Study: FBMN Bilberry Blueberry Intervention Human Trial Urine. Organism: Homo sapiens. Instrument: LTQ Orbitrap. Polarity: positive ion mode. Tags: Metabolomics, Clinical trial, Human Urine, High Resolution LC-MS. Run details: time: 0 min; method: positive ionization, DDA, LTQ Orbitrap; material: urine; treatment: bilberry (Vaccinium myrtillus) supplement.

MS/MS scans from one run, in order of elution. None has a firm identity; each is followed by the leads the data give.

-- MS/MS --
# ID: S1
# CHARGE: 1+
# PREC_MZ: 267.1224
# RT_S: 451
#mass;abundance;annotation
70.9211;6;
85.0280;7;C4H5O2+
103.9146;4;
114.8519;3;
128.8332;6;
128.8757;5;
143.0349;11;
156.1373;3;
179.0745;4;
183.1009;100;C10H15O3+
186.9552;3;
191.7696;8;
221.1381;3;
221.1516;4;
237.7490;3;
239.0816;6;
239.2003;6;
249.1119;8;C14H17O4+
249.1499;22;
249.1843;40;
262.7505;9;
Ion formula probably C14H19O5+. Estimated probability 0.73.

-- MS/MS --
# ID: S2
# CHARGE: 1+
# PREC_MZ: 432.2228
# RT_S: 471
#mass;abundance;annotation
128.8455;9;
128.8712;10;
128.8954;6;
128.9119;9;
128.9393;5;
128.9641;6;
143.0346;9;
143.0510;5;
168.1613;6;
221.1517;5;
224.7827;5;
239.1632;100;C14H23O3+
262.7501;14;
307.6925;6;
318.1082;7;
318.2197;7;
318.3101;6;
341.4047;38;
343.1860;13;
348.9285;6;
353.1782;7;
353.2227;10;
Ion formula probably C20H34NO9+. Estimated probability 0.60.

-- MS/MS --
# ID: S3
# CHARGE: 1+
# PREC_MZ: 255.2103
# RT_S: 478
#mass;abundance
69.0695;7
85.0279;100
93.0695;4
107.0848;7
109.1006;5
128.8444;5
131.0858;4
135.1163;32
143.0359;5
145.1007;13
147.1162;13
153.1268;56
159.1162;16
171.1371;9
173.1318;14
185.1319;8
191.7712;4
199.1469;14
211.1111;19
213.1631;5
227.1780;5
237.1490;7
Neutral losses: C4H8 to 199.1469. No formula scored well. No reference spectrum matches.

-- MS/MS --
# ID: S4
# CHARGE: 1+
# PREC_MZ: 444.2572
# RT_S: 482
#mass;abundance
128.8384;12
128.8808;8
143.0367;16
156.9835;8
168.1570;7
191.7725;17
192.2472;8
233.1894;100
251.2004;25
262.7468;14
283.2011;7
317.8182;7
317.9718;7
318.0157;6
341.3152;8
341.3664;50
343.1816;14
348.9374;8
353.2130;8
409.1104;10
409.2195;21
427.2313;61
Neutral losses: NH3 to 427.2313, H2O + NH3 to 409.2195. No formula scored well. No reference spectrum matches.

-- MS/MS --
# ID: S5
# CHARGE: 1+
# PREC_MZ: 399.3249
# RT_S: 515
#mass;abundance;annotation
128.8525;5;
128.8607;9;
128.8705;6;
128.9078;6;
143.0316;11;
156.9775;6;
173.0656;5;
236.0966;4;
251.1799;5;
253.1929;5;
262.7504;6;
286.3579;5;
307.6776;6;
318.1479;6;
318.2579;7;
339.3010;7;
341.3858;34;
343.1796;9;
348.9382;7;
353.1898;5;
363.3047;25;C27H39+
381.3139;100;C27H41O+
Ion formula probably C27H43O2+. Class: Steroids and steroid derivatives. Estimated probability 0.87.
Possible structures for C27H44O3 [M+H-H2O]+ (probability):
  Calcitriol, C=C1C(=CC=C2CCCC3(C)C2CCC3C(C)CCCC(C)(C)O)CC(O)CC1O 0.30
  CC(CCCC(C)(C)O)C1CC(=O)C2=C3CCC4CC(O)CCC4(C)C3CCC21C 0.20
  Tacalcitol, C=C1C(=CC=C2CCCC3(C)C2CCC3C(C)CCC(O)C(C)C)CC(O)CC1O 0.09
  something else 0.41

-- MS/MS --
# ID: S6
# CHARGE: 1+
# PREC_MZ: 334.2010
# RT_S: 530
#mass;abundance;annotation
120.0803;13;C8H10N+
128.8330;16;
128.8563;8;
128.8777;8;
128.8892;9;
128.9101;7;
128.9223;6;
128.9317;8;
143.0263;13;
143.0380;6;
164.9923;7;
166.0857;25;C9H12NO2+
173.0847;8;
189.0573;7;
262.7419;12;
284.9663;7;
288.1954;100;C18H26NO2+
316.1896;90;C19H26NO3+
317.9372;6;
318.0891;8;
318.2120;7;
318.2672;9;
C19H28NO4+; most likely C19H27NO4 as [M+H]+. No structure assigned. Estimated probability 0.73.
Possible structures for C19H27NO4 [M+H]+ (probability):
  Drotebanol, COc1ccc2c(c1OC)C13CCN(C)C(C2)C1(O)CCC(O)C3 0.24
  Methiosetin, CC(O)C1C(=O)C(=C(O)C2C(C)C=CC3CCCCC32)C(=O)N1C 0.04
  something else 0.72
